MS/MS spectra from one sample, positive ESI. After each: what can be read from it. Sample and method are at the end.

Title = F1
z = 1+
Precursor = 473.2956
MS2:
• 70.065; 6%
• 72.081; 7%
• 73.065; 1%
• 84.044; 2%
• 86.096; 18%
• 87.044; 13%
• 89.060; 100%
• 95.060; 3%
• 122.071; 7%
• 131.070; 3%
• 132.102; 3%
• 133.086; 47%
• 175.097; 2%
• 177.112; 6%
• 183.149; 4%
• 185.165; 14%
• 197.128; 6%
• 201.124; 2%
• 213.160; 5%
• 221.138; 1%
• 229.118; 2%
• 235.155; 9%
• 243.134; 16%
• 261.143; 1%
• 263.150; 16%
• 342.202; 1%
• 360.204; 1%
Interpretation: By mass alone: 122.071 C6H8N3+, 89.060 C4H9O2+, 87.044 C4H7O2+, 86.096 C5H12N+, 72.081 C4H10N+, 70.065 C4H8N+. Possible markers: 89.060 (polyethylene glycol unit), 86.096 (leucine or isoleucine immonium). Formula: undetermined. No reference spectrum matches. RT 251 s.

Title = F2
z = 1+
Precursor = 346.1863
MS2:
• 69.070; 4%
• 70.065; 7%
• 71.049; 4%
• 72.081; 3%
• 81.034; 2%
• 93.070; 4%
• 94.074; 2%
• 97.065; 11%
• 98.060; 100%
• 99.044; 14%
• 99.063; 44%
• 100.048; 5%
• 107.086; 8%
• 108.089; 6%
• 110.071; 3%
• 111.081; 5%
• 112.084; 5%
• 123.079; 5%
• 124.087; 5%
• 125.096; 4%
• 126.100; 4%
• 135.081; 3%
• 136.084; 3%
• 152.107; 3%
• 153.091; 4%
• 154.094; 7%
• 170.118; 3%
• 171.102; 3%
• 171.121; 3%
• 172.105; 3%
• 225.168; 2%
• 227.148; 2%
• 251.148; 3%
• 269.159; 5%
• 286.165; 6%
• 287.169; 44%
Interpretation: Likely formula C16H27NO7 ([M+H]+, ion C16H28NO7+). This scan alone may not settle the call. RT 255 s.
Peak assignments: 69.070 = C5H9+; 70.065 = C4H8N+; 71.049 = C4H7O+; 93.070 = C7H9+; 97.065 = C6H9O+; 98.060 = C5H8NO+; 99.044 = C5H7O2+; 107.086 = C8H11+; 111.081 = C7H11O+; 269.159 = C11H25O7+; 286.165 = C14H24NO5+

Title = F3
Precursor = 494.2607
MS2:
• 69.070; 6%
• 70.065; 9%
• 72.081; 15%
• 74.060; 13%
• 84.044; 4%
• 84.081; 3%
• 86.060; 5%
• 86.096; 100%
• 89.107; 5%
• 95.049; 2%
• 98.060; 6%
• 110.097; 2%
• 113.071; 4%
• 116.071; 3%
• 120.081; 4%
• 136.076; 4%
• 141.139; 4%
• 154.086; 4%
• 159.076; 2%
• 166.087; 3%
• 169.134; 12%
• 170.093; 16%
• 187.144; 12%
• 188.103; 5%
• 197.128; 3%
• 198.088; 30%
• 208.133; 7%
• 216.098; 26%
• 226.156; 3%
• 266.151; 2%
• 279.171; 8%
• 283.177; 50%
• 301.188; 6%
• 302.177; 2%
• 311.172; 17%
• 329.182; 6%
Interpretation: Tentative composition C23H36N5O7+. This ion alone may not settle the call. RT 255 s.
Peak assignments: 69.070 = C5H9+; 70.065 = C4H8N+; 72.081 = C4H10N+; 74.060 = C3H8NO+; 86.060 = C4H8NO+; 86.096 = C5H12N+; 89.107 = C4H13N2+; 98.060 = C5H8NO+; 113.071 = C5H9N2O+; 120.081 = C8H10N+; 136.076 = C8H10NO+; 154.086 = C8H12NO2+; 169.134 = C9H17N2O+; 170.093 = C7H12N3O2+; 187.144 = C9H19N2O2+; 188.103 = C7H14N3O3+; 198.088 = C8H12N3O3+; 208.133 = C12H18NO2+; 216.098 = C8H14N3O4+; 279.171 = C15H23N2O3+; 283.177 = C13H23N4O3+; 301.188 = C13H25N4O4+; 311.172 = C14H23N4O4+; 329.182 = C14H25N4O5+

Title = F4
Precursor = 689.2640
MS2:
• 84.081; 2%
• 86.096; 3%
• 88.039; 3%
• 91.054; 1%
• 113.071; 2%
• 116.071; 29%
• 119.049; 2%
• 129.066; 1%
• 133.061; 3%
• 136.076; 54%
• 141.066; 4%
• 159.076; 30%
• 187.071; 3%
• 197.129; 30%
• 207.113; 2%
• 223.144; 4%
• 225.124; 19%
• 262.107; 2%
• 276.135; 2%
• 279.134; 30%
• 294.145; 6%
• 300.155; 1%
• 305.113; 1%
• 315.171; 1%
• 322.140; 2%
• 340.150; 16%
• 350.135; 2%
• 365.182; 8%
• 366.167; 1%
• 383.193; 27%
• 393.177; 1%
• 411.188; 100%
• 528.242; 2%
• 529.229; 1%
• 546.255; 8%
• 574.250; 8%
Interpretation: By mass alone: 159.076 C6H11N2O3+, 136.076 C8H10NO+, 116.071 C5H10NO2+. Possible markers: 136.076 (tyrosine immonium). Formula: undetermined. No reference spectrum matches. RT 256 s.

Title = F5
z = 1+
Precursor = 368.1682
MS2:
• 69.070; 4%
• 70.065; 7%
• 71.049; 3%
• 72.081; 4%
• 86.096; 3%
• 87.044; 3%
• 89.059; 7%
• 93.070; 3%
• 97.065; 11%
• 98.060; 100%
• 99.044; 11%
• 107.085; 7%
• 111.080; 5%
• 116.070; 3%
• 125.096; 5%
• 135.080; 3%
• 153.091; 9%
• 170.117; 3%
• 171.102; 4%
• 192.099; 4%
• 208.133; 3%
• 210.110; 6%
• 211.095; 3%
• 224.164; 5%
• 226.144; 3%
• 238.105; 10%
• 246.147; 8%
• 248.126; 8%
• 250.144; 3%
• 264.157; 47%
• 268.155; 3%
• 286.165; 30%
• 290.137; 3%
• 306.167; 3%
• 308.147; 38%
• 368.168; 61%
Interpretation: Tentative composition C16H27NNaO7+. RT 255 s.
Peak assignments: 70.065 = C4H8N+; 89.059 = C4H9O2+; 97.065 = C6H9O+; 98.060 = C5H8NO+; 99.044 = C5H7O2+; 107.085 = C8H11+; 111.080 = C7H11O+; 125.096 = C8H13O+; 153.091 = C9H13O2+; 171.102 = C9H15O3+; 192.099 = C9H15NNaO2+; 210.110 = C9H17NNaO3+; 224.164 = C13H22NO2+; 238.105 = C10H17NNaO4+; 246.147 = C13H21NNaO2+; 248.126 = C12H19NNaO3+; 264.157 = C13H23NNaO3+; 286.165 = C14H24NO5+; 308.147 = C14H23NNaO5+; 368.168 = precursor

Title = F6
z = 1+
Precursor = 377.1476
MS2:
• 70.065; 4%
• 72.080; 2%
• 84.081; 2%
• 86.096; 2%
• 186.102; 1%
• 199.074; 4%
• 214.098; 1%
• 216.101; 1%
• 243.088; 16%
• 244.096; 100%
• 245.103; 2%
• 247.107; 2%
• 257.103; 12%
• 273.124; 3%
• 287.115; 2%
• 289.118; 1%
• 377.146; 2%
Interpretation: Formula candidates: C17H21N4O6+, score 0.09. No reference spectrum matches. RT 256 s.

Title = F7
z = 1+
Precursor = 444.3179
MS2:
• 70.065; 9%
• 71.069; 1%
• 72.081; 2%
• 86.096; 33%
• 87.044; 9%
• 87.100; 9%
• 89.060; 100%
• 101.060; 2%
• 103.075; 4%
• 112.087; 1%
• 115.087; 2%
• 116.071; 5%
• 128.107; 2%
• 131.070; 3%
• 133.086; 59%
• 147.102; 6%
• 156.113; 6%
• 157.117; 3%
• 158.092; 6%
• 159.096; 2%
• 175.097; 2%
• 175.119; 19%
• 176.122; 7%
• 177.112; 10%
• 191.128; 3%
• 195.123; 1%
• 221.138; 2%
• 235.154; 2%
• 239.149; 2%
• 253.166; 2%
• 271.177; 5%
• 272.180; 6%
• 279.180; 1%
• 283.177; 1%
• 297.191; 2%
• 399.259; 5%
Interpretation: Tentative composition C20H46NO9+. RT 253 s.
Peak assignments: 70.065 = C4H8N+; 86.096 = C5H12N+; 87.044 = C4H7O2+; 89.060 = C4H9O2+; 116.071 = C5H10NO2+; 147.102 = C7H15O3+; 177.112 = C8H17O4+; 399.259 = C18H39O9+

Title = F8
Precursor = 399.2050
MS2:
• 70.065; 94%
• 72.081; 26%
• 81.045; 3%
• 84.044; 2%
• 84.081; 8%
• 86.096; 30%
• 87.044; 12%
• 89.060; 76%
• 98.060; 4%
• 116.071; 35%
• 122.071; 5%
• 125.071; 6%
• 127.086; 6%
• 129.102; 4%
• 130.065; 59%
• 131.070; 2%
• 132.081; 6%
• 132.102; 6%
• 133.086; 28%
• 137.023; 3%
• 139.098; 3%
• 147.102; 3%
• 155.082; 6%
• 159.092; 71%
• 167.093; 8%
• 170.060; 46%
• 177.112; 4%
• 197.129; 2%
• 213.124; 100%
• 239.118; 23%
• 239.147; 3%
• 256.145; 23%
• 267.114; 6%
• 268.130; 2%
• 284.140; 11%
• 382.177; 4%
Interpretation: [M+H]+ of C21H26N4O4; probably NC(Cc1c[nH]c2ccccc12)C(=O)N1CCCC1C(=O)N1CCCC1C(=O)O or a near isomer. Class: Polypeptides. RT 249 s.
Peak assignments: 70.065 = C4H8N+; 72.081 = C4H10N+; 84.081 = C5H10N+; 86.096 = C5H12N+; 87.044 = C4H7O2+; 98.060 = C5H8NO+; 116.071 = C5H10NO2+; 122.071 = C6H8N3+; 125.071 = C6H9N2O+; 127.086 = C6H11N2O+; 130.065 = C9H8N+; 132.081 = C9H10N+; 132.102 = C6H14NO2+; 155.082 = C7H11N2O2+; 159.092 = C10H11N2+; 167.093 = C7H11N4O+; 170.060 = C11H8NO+; 213.124 = C10H17N2O3+; 239.118 = C15H15N2O+; 256.145 = C15H18N3O+; 267.114 = C16H15N2O2+; 284.140 = C16H18N3O2+; 382.177 = C21H24N3O4+
Structure candidates for C21H26N4O4 [M+H]+, most likely first: NC(Cc1c[nH]c2ccccc12)C(=O)N1CCCC1C(=O)N1CCCC1C(=O)O (73%); other (27%)

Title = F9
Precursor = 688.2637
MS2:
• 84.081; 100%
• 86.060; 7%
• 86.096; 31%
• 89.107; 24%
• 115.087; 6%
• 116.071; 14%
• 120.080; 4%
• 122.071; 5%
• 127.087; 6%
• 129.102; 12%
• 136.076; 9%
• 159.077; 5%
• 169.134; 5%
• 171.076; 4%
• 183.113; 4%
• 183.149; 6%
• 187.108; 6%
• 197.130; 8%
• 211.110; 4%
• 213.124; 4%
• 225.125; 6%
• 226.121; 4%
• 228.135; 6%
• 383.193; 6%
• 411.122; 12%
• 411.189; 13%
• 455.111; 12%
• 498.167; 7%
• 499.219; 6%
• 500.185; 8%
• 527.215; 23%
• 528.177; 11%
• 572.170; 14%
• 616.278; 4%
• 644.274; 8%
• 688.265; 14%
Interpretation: By mass alone: 136.076 C8H10NO+, 129.102 C6H13N2O+, 127.087 C6H11N2O+, 122.071 C6H8N3+, 116.071 C5H10NO2+, 115.087 C5H11N2O+, 89.107 C4H13N2+, 86.096 C5H12N+, 86.060 C4H8NO+, 84.081 C5H10N+. Possible markers: 86.096 (leucine or isoleucine immonium), 84.081 (lysine or pipecolate immonium). Formula: undetermined. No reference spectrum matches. RT 256 s.

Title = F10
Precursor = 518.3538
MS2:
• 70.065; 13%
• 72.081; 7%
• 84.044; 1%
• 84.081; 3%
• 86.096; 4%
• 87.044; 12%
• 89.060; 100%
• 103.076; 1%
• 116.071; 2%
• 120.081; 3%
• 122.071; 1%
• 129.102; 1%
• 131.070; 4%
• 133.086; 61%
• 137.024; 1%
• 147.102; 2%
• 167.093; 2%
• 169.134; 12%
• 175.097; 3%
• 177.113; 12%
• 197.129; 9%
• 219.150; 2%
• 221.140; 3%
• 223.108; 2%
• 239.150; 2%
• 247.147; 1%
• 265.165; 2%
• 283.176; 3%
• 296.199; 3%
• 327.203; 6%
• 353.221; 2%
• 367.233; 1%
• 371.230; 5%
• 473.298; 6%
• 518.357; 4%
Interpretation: Likely formula C23H48O11 ([M+NH4]+, ion C23H52NO11+). Class: Organooxygen compounds. This scan alone may not settle the call. RT 250 s.
Peak assignments: 87.044 = C4H7O2+; 89.060 = C4H9O2+; 177.113 = C8H17O4+; 518.357 = precursor

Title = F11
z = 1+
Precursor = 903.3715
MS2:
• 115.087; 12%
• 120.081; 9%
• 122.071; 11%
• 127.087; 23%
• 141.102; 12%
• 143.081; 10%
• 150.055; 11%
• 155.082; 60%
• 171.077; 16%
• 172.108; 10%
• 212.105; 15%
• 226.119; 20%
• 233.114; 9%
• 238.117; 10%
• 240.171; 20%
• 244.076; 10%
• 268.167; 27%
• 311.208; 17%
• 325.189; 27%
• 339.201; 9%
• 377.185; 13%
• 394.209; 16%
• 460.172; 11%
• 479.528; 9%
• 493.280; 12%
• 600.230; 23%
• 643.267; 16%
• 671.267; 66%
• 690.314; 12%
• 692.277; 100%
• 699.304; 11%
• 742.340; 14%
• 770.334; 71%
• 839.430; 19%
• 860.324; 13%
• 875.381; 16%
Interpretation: By mass alone: 172.108 C7H14N3O2+, 171.077 C7H11N2O3+, 155.082 C7H11N2O2+, 141.102 C7H13N2O+, 127.087 C6H11N2O+, 122.071 C6H8N3+, 120.081 C8H10N+, 115.087 C5H11N2O+. Formula: undetermined. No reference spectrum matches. RT 252 s.

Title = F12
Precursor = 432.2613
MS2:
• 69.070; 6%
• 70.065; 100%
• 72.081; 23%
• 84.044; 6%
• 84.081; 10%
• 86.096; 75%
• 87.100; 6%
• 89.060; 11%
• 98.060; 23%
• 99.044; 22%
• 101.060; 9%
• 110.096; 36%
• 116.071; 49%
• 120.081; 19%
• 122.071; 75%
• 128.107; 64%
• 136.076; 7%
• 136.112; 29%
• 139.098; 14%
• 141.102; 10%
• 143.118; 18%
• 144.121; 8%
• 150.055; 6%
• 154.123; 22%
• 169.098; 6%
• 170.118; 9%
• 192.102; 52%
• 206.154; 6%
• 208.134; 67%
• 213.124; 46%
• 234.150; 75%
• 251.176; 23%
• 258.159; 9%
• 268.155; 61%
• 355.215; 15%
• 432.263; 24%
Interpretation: By mass alone: 170.118 C9H16NO2+, 154.123 C9H16NO+, 143.118 C7H15N2O+, 141.102 C7H13N2O+, 139.098 C6H11N4+, 136.112 C9H14N+, 136.076 C8H10NO+, 128.107 C7H14NO+, 122.071 C6H8N3+, 120.081 C8H10N+, 116.071 C5H10NO2+, 110.096 C7H12N+, 101.060 C5H9O2+, 99.044 C5H7O2+, 98.060 C5H8NO+, 89.060 C4H9O2+, 86.096 C5H12N+, 84.081 C5H10N+, 84.044 C4H6NO+, 72.081 C4H10N+, 70.065 C4H8N+, 69.070 C5H9+. Possible markers: 120.081 (phenylalanine immonium), 86.096 (leucine or isoleucine immonium), 70.065 (proline immonium). Formula: undetermined. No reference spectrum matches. RT 251 s.

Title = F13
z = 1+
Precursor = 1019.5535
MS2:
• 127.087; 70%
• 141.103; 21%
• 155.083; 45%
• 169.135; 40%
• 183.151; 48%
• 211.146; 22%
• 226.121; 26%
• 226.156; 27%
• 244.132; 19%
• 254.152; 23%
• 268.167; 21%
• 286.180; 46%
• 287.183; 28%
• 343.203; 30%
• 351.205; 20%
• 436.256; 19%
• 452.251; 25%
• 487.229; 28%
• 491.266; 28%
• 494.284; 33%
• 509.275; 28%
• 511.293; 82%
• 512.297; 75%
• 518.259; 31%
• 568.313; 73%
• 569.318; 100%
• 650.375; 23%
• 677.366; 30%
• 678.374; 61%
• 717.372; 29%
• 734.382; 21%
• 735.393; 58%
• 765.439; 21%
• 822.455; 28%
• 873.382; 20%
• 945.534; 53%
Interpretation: By mass alone: 141.103 C7H13N2O+. Formula: undetermined. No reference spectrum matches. RT 252 s.

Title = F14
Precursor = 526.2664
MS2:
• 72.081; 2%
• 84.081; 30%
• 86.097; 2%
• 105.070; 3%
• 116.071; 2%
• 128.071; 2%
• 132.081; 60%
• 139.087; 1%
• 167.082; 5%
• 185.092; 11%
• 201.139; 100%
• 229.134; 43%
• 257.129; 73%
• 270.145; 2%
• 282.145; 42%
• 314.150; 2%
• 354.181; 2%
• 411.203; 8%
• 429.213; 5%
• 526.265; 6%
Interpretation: Tentative composition C25H37N5NaO6+. This ion alone may not settle the call. RT 250 s.
Peak assignments: 84.081 = C5H10N+; 132.081 = C9H10N+; 167.082 = C8H11N2O2+; 185.092 = C8H13N2O3+; 201.139 = C13H17N2+; 229.134 = C14H17N2O+; 257.129 = C15H17N2O2+; 282.145 = C13H20N3O4+; 411.203 = C22H27N4O4+; 429.213 = C22H29N4O5+; 526.265 = precursor

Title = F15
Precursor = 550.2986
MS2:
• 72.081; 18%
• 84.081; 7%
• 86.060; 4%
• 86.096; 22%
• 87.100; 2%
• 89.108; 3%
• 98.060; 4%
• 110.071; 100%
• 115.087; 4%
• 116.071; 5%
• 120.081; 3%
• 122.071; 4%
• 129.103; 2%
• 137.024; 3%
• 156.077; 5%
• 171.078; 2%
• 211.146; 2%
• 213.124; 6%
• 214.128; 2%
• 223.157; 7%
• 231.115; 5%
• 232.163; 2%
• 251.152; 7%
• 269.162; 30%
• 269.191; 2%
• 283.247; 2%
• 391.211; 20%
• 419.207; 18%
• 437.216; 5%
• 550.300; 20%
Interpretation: Likely formula C25H39N7O7 ([M+H]+, ion C25H40N7O7+). RT 256 s.
Peak assignments: 72.081 = C4H10N+; 84.081 = C5H10N+; 86.096 = C5H12N+; 110.071 = C5H8N3+; 116.071 = C5H10NO2+; 122.071 = C6H8N3+; 156.077 = C6H10N3O2+; 213.124 = C10H17N2O3+; 269.162 = C14H23NO4+•; 550.300 = precursor

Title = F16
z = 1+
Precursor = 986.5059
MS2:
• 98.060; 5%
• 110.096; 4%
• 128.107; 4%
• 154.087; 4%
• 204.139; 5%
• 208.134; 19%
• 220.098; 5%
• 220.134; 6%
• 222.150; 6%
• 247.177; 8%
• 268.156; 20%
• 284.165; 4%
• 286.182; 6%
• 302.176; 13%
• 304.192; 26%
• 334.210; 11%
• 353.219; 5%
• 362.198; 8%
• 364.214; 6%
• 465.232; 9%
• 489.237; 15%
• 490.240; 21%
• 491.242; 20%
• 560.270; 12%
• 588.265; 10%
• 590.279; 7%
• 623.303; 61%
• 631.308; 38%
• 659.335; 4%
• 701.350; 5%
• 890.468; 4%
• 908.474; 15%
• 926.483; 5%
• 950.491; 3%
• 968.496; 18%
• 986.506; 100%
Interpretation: Neutral losses: H2O to 968.496. By mass alone: 154.087 C8H12NO2+, 128.107 C7H14NO+, 110.096 C7H12N+, 98.060 C5H8NO+. Formula: undetermined. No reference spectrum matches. RT 253 s.

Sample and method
Species: Burkholderia
MS platform: Orbitrap ID-X
Preparation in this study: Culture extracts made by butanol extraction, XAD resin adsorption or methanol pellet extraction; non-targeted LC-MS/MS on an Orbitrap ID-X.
Method: Orbitrap ID-X LC-MS/MS
Extract: XAD resin
Project: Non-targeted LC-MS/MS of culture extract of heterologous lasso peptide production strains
